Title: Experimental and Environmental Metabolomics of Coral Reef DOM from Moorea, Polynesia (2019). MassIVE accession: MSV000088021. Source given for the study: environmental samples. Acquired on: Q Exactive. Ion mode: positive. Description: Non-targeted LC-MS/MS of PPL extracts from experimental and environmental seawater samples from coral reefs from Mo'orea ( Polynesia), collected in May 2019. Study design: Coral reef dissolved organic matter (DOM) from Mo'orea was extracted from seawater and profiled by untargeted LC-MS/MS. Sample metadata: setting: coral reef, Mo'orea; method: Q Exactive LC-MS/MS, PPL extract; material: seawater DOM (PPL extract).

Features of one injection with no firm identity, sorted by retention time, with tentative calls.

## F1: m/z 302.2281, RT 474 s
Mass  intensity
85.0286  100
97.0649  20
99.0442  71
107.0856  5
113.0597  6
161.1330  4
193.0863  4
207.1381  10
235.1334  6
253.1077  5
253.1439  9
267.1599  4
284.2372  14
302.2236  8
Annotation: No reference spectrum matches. No formula scored well. Fragments with one fitting formula: 99.0442 C5H7O2+, 97.0649 C6H9O+, 85.0286 C4H5O2+.

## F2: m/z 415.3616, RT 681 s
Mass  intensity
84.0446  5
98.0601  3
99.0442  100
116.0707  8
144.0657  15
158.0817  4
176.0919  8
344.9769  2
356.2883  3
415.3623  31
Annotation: Best ion formula, uncertain: C24H48NO4+. What was isolated is the M+1 isotope of that ion. (p = 0.53)

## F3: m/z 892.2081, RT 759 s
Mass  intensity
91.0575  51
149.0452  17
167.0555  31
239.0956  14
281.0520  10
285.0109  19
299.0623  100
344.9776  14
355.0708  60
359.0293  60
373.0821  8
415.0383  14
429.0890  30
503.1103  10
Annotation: Reads as siloxane background ion. (p = 0.95)

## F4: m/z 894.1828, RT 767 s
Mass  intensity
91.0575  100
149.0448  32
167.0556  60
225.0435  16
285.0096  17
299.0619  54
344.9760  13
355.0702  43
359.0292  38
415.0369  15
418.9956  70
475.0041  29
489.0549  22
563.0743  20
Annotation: Reads as siloxane background ion. (p = 0.95)
